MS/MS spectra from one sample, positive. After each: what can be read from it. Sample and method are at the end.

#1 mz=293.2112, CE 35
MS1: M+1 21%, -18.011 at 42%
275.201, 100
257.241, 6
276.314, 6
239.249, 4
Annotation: Mass differences fit H2O to 275.201. Tentative composition C18H29O3+. This spectrum alone may not be enough to confirm it. (p = 0.83). Retention 2297 s.

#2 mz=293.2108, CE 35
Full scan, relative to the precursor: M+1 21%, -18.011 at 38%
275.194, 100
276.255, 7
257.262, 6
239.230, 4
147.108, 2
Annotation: Tentative composition C18H29O3+. This spectrum alone may not be enough to confirm it. Some main peaks are unassigned, so the spectrum may be mixed. Retention 2291 s.

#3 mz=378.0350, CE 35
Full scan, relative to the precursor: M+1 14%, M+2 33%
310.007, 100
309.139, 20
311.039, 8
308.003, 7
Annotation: Reads as inorganic or metal-containing ion. A better scan would help confirm this. (p = 0.78). Retention 2306 s.

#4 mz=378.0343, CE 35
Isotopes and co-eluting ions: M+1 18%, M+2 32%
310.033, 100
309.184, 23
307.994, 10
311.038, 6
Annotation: Reads as inorganic or metal-containing ion. A better scan would help confirm this. (p = 0.78). Retention 2304 s.

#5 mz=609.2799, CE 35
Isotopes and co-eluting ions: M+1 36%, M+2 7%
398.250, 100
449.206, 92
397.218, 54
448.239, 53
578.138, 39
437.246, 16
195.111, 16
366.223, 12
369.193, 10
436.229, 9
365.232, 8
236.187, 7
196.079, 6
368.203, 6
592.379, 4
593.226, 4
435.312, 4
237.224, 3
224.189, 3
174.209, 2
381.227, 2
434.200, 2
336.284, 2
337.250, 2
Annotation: Tentatively Reserpine, COC(=O)C1C2CC3c4[nH]c5cc(OC)ccc5c4CCN3CC2CC(OC(=O)c2cc(OC)c(OC)c(OC)c2)C1OC (C33H40N2O9, [M+H]+). A better scan would help confirm this. (p = 0.58). Retention 2320 s.
Structure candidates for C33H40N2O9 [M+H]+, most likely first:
- Reserpine, COC(=O)C1C2CC3c4[nH]c5cc(OC)ccc5c4CCN3CC2CC(OC(=O)c2cc(OC)c(OC)c(OC)c2)C1OC: 0.58
- Methoserpidine, COC(=O)C1C2CC3c4[nH]c5ccc(OC)cc5c4CCN3CC2CC(OC(=O)c2cc(OC)c(OC)c(OC)c2)C1OC: 0.03
- other: 0.39

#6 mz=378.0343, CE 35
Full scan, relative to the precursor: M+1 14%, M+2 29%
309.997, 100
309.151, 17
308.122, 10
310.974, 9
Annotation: Reads as inorganic or metal-containing ion. A better scan would help confirm this. (p = 0.78). Retention 2300 s.

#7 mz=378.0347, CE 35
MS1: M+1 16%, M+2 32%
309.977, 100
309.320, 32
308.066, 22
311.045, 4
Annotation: Reads as inorganic or metal-containing ion. A better scan would help confirm this. (p = 0.78). Retention 2321 s.

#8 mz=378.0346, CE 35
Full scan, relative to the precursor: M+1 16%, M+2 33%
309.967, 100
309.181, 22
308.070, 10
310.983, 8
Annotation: Reads as inorganic or metal-containing ion. A better scan would help confirm this. (p = 0.78). Retention 2319 s.

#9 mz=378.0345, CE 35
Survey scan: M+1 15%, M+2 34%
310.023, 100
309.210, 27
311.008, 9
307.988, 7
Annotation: Reads as inorganic or metal-containing ion. A better scan would help confirm this. (p = 0.78). Retention 2308 s.

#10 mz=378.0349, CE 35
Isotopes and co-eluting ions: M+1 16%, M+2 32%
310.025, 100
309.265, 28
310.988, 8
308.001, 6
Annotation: Reads as inorganic or metal-containing ion. A better scan would help confirm this. (p = 0.78). Retention 2317 s.

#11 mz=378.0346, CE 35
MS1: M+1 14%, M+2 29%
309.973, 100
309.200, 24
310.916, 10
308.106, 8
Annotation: Reads as inorganic or metal-containing ion. (p = 0.65). Retention 2314 s.

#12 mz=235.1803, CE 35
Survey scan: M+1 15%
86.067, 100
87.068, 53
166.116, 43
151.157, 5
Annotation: Tentative composition C14H23N2O+. Some main peaks are unassigned, so the spectrum may be mixed. Retention 2296 s.

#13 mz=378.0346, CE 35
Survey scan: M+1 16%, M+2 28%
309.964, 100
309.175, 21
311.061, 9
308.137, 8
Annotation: Reads as inorganic or metal-containing ion. A better scan would help confirm this. (p = 0.78). Retention 2291 s.

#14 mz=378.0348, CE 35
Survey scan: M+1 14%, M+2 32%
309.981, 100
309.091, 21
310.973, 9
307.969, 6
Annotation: Reads as inorganic or metal-containing ion. (p = 0.65). Retention 2315 s.

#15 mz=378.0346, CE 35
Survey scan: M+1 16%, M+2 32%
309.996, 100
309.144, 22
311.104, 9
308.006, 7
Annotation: Reads as inorganic or metal-containing ion. A better scan would help confirm this. (p = 0.78). Retention 2289 s.

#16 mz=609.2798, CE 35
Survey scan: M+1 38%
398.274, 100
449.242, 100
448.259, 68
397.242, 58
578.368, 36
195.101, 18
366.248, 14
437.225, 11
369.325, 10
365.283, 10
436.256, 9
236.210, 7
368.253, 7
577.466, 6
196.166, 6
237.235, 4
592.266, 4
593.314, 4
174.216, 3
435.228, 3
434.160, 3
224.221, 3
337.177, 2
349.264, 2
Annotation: Tentatively Reserpine, COC(=O)C1C2CC3c4[nH]c5cc(OC)ccc5c4CCN3CC2CC(OC(=O)c2cc(OC)c(OC)c(OC)c2)C1OC (C33H40N2O9, [M+H]+). A better scan would help confirm this. (p = 0.58). Retention 2315 s.
Structure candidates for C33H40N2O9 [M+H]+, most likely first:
- Reserpine, COC(=O)C1C2CC3c4[nH]c5cc(OC)ccc5c4CCN3CC2CC(OC(=O)c2cc(OC)c(OC)c(OC)c2)C1OC: 0.58
- Methoserpidine, COC(=O)C1C2CC3c4[nH]c5ccc(OC)cc5c4CCN3CC2CC(OC(=O)c2cc(OC)c(OC)c(OC)c2)C1OC: 0.03
- other: 0.39

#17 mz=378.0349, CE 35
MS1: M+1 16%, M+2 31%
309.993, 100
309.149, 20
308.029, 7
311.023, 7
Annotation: Reads as inorganic or metal-containing ion. A better scan would help confirm this. (p = 0.78). Retention 2310 s.

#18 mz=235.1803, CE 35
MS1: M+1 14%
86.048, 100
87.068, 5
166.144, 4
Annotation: Tentative composition C14H23N2O+. (p = 0.66). Retention 2322 s.

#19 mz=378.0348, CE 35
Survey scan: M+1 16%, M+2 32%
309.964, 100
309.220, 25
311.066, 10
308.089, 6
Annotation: Reads as inorganic or metal-containing ion. A better scan would help confirm this. (p = 0.78). Retention 2295 s.

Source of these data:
Listed for the study as a whole: Jatropha curcas, blank sample
Mass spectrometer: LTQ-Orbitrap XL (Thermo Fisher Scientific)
Run details: dev stage: stage 1 (female flower-buds); tissue: fruit; isolate: KDRI2022_SE15_JC0001
Dataset: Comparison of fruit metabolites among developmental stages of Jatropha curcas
